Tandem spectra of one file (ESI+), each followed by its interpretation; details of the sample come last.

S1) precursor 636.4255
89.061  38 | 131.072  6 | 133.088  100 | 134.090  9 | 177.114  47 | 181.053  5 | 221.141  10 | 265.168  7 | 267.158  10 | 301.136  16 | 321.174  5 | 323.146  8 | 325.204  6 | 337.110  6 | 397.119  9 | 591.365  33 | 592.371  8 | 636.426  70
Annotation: C28H62NO14+; most likely C28H58O14 as [M+NH4]+. No structure assigned. Retention 3.4 min.
Chance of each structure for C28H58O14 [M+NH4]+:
  CCOCCOCCOCCOCCOCCOCCOCCOCCOCCOCCOCCOCCOCCO 44%
  none of these 56%
Annotated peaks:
  591.365 C26H55O14+ (loss of C2H7N)
  267.158 C15H23O4+
  221.141 C10H21O5+
  177.114 C8H17O4+
  133.088 C6H13O3+
  131.072 C6H11O3+
  89.061 C4H9O2+

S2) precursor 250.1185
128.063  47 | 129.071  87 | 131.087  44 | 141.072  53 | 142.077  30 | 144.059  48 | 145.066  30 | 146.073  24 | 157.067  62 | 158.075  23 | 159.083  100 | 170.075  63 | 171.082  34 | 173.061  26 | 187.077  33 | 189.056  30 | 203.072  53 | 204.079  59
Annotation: Best ion formula, uncertain: C14H17O4+. What was isolated is the M+1 isotope of that ion. Retention 3.3 min.

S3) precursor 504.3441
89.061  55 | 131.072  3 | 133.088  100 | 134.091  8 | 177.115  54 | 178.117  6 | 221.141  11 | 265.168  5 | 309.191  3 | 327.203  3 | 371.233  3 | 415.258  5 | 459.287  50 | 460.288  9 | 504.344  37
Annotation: Ion formula C22H50NO11+; adduct and structure open. Class: Organooxygen compounds. This scan alone may not settle the call. Retention 3.1 min.
Annotated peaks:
  504.344 C22H50NO11+ (precursor)
  133.088 C6H13O3+
  89.061 C4H9O2+

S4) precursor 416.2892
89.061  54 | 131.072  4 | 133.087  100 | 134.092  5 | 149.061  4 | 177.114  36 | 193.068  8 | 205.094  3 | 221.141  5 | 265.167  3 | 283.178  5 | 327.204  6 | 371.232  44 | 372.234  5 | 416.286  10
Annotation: C18H42NO9+; most likely C18H38O9 as [M+NH4]+. No structure assigned. Class: Organooxygen compounds. Retention 2.8 min.
Chance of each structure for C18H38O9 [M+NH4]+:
  3,6,9,12,15,18,21,24-octaoxahexacosan-1-ol, CCOCCOCCOCCOCCOCCOCCOCCOCCO 41%
  none of these 59%
Annotated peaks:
  416.286 C18H42NO9+ (precursor)
  371.232 C16H35O9+ (loss of C2H7N)
  327.204 C14H31O8+ (loss of C4H11NO)
  283.178 C12H27O7+ (loss of C6H15NO2)
  177.114 C8H17O4+
  133.087 C6H13O3+
  131.072 C6H11O3+
  89.061 C4H9O2+

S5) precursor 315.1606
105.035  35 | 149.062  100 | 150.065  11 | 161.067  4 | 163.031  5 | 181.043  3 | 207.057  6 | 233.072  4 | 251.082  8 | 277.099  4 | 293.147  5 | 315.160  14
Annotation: Best ion formula, uncertain: C19H23O4+. Retention 3.4 min.
Annotated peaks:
  315.160 C19H23O4+ (precursor)
  149.062 C9H9O2+ (loss of C10H14O2)
  105.035 C7H5O+

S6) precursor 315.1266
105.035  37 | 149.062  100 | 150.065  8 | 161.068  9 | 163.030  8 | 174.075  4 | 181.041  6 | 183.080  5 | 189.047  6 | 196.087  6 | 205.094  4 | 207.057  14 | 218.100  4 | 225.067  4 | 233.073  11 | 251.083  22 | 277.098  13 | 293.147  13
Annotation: Tentatively Diethylene glycol dibenzoate, O=C(OCCOCCOC(=O)c1ccccc1)c1ccccc1 or a related isomer (C18H18O5, [M+H]+). This scan alone may not settle the call. Retention 3.4 min.
Chance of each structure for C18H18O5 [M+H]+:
  Diethylene glycol dibenzoate, O=C(OCCOCCOC(=O)c1ccccc1)c1ccccc1 32%
  COc1ccc2c(c1)OC1c3cc(OC)c(OC)cc3OCC21 4%
  none of these 64%
Annotated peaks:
  183.080 C13H11O+ (loss of C5H8O4)
  149.062 C9H9O2+ (loss of C9H10O3)
  105.035 C7H5O+

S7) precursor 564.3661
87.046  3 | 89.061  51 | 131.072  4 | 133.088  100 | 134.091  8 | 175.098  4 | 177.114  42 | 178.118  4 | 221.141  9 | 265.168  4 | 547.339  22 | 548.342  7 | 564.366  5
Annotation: Tentatively dodecaethylene glycol, OCCOCCOCCOCCOCCOCCOCCOCCOCCOCCOCCOCCO or a related isomer (C24H50O13, [M+NH4]+). This scan alone may not settle the call. Retention 3.3 min.
Chance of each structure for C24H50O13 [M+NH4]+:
  dodecaethylene glycol, OCCOCCOCCOCCOCCOCCOCCOCCOCCOCCOCCOCCO 38%
  none of these 62%
Annotated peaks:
  564.366 C24H54NO13+ (precursor)
  547.339 C24H51O13+ (loss of NH3)
  177.114 C8H17O4+
  175.098 C8H15O4+
  133.088 C6H13O3+
  131.072 C6H11O3+
  89.061 C4H9O2+

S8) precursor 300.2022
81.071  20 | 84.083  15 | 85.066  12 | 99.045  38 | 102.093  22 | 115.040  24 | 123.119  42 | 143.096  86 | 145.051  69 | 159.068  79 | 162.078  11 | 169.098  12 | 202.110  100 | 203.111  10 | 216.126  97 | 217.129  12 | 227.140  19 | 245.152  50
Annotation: Small ions: 123.119 C9H15+, 84.083 C5H10N+, 81.071 C6H9+. Often a marker: 84.083 (lysine or pipecolate immonium); isomers are possible. Retention 2.9 min.

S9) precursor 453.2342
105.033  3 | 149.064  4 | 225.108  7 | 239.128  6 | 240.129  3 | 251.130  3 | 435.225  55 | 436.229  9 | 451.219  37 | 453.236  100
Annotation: C19H34N4NaO7+; most likely C19H34N4O7 as [M+Na]+. No structure assigned. This ion alone may not settle the call. Retention 2.9 min.
Annotated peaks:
  453.236 C19H34N4NaO7+ (precursor)
  435.225 C19H32N4NaO6+ (loss of H2O)
  251.130 C14H19O4+

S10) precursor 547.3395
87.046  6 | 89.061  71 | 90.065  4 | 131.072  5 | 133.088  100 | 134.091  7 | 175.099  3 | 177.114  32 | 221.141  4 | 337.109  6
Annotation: [M+H]+ of C24H50O13; best candidate, uncertain: dodecaethylene glycol, OCCOCCOCCOCCOCCOCCOCCOCCOCCOCCOCCOCCO. Class: Organooxygen compounds. Retention 3.3 min.
Chance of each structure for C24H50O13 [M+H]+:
  dodecaethylene glycol, OCCOCCOCCOCCOCCOCCOCCOCCOCCOCCOCCOCCO 69%
  none of these 31%
Annotated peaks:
  221.141 C10H21O5+
  177.114 C8H17O4+
  133.088 C6H13O3+
  131.072 C6H11O3+
  89.061 C4H9O2+
  87.046 C4H7O2+

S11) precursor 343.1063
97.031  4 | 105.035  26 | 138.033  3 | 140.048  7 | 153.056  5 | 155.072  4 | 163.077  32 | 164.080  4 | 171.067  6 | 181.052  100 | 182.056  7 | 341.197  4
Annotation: Tentatively COc1cc(C(=O)OCC2OC(O)C(O)C(O)C2O)cc(OC)c1O or a related isomer (C15H20O10, [M+H-H2O]+). Retention 3.3 min.
Chance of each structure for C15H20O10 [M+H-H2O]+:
  COc1cc(C(=O)OCC2OC(O)C(O)C(O)C2O)cc(OC)c1O 30%
  Benzoic acid + 1O, 2MeO, O-Hex, COc1cc(C(=O)OC2OC(CO)C(O)C(O)C2O)cc(OC)c1O 8%
  COc1cc(C(=O)OC2C(O)OC(CO)C(O)C2O)cc(OC)c1O 5%
  COc1cc(C(=O)OC2C(O)C(O)OC(CO)C2O)cc(OC)c1O (in silico) 4%
  none of these 53%
Annotated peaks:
  181.052 C9H9O4+ (loss of C6H10O5)
  171.067 C8H11O4+ (loss of C7H8O5)
  163.077 C10H11O2+ (loss of C5H8O7)
  155.072 C8H11O3+ (loss of C7H8O6)
  153.056 C8H9O3+ (loss of C7H10O6)
  105.035 C7H5O+

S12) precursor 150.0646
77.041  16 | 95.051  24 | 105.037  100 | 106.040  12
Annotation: Best ion formula, uncertain: C7H8N3O+. This scan alone may not settle the call. Some main peaks are unassigned, so the spectrum may be mixed. Retention 2.9 min.

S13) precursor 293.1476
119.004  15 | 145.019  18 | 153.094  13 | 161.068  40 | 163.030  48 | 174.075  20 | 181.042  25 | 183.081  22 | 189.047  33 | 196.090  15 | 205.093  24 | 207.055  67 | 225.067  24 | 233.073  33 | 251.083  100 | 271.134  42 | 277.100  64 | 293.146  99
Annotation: Probably not a sample metabolite as such: calcium adduct ion, CaC15H25O3+. Retention 3.3 min.

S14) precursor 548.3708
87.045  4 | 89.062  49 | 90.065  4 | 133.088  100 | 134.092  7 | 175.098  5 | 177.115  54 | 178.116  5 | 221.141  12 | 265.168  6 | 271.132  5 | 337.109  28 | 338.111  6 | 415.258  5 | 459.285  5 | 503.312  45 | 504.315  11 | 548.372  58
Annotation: Best ion formula, uncertain: C24H54NO12+. Class: Organooxygen compounds. Retention 3.2 min.
Annotated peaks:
  503.312 C22H47O12+ (loss of C2H7N)
  459.285 C20H43O11+ (loss of C4H11NO)
  271.132 C17H19O3+
  221.141 C10H21O5+
  175.098 C8H15O4+
  133.088 C6H13O3+
  89.062 C4H9O2+
  87.045 C4H7O2+

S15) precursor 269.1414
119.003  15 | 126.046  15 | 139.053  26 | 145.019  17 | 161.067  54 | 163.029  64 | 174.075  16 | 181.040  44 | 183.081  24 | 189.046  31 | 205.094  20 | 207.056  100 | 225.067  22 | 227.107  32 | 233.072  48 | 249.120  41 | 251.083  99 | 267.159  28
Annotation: Best ion formula, uncertain: C14H21O5+. This scan alone may not settle the call. Some main peaks are unassigned, so the spectrum may be mixed. Retention 3.2 min.

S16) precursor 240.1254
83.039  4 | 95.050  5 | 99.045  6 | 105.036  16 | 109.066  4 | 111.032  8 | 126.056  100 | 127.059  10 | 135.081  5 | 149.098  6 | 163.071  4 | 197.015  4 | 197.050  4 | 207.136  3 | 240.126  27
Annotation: C12H18NO4+; most likely C12H17NO4 as [M+H]+. No structure assigned. Retention 2.8 min.
Annotated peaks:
  240.126 C12H18NO4+ (precursor)
  149.098 C10H13O+ (loss of C2H5NO3)
  135.081 C9H11O+ (loss of C3H7NO3)
  126.056 C6H8NO2+ (loss of C6H10O2)
  99.045 C5H7O2+ (loss of C7H11NO2)
  95.050 C6H7O+ (loss of C6H11NO3)

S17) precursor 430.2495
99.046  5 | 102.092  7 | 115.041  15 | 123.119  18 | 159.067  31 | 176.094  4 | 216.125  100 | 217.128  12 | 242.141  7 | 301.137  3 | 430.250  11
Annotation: Likely COC(=O)CCC(=O)OCCN1C(C)(C)CC(OC(=O)CCC(=O)OC)CC1(C)C (C21H35NO8, [M+H]+). Class: Carboxylic acids and derivatives. Retention 3.4 min.
Chance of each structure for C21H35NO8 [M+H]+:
  COC(=O)CCC(=O)OCCN1C(C)(C)CC(OC(=O)CCC(=O)OC)CC1(C)C 78%
  none of these 22%
Annotated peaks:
  242.141 C12H20NO4+ (loss of C9H16O4)
  216.125 C10H18NO4+
  176.094 C7H14NO4+
  159.067 C7H11O4+
  123.119 C9H15+
  115.041 C5H7O3+
  102.092 C5H12NO+
  99.046 C5H7O2+

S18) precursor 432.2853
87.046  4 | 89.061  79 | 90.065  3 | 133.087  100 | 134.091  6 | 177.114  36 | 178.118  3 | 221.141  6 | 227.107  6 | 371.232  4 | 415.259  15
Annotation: Best ion formula, uncertain: C18H42NO10+. This ion alone may not settle the call. Retention 3.0 min.
Annotated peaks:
  415.259 C18H39O10+ (loss of NH3)
  227.107 C15H15O2+
  221.141 C10H21O5+
  177.114 C8H17O4+
  133.087 C6H13O3+
  89.061 C4H9O2+
  87.046 C4H7O2+

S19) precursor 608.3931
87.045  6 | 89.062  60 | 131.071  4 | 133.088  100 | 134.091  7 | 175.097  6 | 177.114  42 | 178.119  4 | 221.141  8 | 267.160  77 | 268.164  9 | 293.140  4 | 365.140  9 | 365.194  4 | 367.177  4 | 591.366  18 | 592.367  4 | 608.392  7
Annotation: [M+NH4]+ of C26H54O14; best candidate, uncertain: HO-PEG13-OH, OCCOCCOCCOCCOCCOCCOCCOCCOCCOCCOCCOCCOCCO. Class: Organooxygen compounds. Retention 3.4 min.
Chance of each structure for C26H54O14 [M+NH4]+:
  HO-PEG13-OH, OCCOCCOCCOCCOCCOCCOCCOCCOCCOCCOCCOCCOCCO 62%
  none of these 38%
Annotated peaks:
  608.392 C26H58NO14+ (precursor)
  591.366 C26H55O14+ (loss of NH3)
  267.160 C15H23O4+
  177.114 C8H17O4+
  175.097 C8H15O4+
  133.088 C6H13O3+
  131.071 C6H11O3+
  89.062 C4H9O2+
  87.045 C4H7O2+

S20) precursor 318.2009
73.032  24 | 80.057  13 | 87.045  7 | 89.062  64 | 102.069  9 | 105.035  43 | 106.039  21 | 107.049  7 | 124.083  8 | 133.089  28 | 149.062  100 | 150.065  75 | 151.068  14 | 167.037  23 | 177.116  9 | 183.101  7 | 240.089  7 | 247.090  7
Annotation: Small ions: 89.062 C4H9O2+, 87.045 C4H7O2+. Often a marker: 89.062 (polyethylene glycol unit); isomers are possible. Retention 3.5 min.

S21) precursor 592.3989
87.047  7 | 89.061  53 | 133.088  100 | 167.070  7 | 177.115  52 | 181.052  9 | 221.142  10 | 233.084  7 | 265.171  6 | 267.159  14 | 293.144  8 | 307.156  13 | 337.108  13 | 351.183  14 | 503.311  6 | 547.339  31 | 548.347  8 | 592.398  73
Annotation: Best ion formula, uncertain: C26H58NO13+. Class: Organooxygen compounds. Retention 3.3 min.
Annotated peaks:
  592.398 C26H58NO13+ (precursor)
  547.339 C24H51O13+ (loss of C2H7N)
  503.311 C22H47O12+ (loss of C4H11NO)
  307.156 C17H23O5+
  267.159 C15H23O4+
  167.070 C9H11O3+
  133.088 C6H13O3+
  89.061 C4H9O2+

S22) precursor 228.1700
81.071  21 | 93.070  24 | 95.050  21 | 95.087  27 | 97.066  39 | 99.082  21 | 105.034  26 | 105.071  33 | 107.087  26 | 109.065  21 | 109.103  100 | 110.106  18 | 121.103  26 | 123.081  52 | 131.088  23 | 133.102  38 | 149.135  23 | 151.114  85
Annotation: C13H23O3+; most likely C13H22O3 as [M+H]+. No structure assigned. What was isolated is the M+1 isotope of that ion. Retention 3.3 min.

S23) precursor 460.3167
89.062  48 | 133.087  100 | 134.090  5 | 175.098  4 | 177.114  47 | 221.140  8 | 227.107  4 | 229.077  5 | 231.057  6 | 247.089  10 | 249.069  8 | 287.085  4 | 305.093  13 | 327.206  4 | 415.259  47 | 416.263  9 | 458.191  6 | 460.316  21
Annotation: Best ion formula, uncertain: C20H46NO10+. This scan alone may not settle the call. Retention 3.0 min.
Chance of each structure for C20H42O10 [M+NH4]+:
  PEG-10EO, CCOCCOCCOCCOCCOCCOCCOCCOCCOCCO 9%
  CCC(O)COCCOCCOCCOCCOCCOCCOCCOCCO 3%
  none of these 88%
Annotated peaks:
  460.316 C20H46NO10+ (precursor)
  415.259 C18H39O10+ (loss of C2H7N)
  221.140 C10H21O5+
  177.114 C8H17O4+
  133.087 C6H13O3+
  89.062 C4H9O2+

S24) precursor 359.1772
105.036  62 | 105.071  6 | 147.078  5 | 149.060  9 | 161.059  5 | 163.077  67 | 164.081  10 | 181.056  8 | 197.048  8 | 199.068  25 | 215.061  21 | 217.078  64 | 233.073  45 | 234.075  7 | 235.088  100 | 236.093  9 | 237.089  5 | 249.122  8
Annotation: Ranked ion formulas (unconfirmed): C20H24FN2O3+ (90% of fragment height). Retention 3.1 min.

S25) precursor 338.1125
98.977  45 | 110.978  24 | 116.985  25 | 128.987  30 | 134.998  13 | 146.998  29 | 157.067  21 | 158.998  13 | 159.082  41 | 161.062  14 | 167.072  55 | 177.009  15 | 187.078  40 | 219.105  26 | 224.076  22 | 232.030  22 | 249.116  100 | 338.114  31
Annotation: Unknown. Retention 3.3 min.

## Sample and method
Organism: Homo sapiens
Mass spectrometer: maXis
Preparation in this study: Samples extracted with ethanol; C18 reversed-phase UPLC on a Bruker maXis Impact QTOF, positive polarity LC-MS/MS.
Clinical group: healthy late preterm infant
Material: feces
Method: C18 RP-UPLC maXis Impact positive mode
Keywords: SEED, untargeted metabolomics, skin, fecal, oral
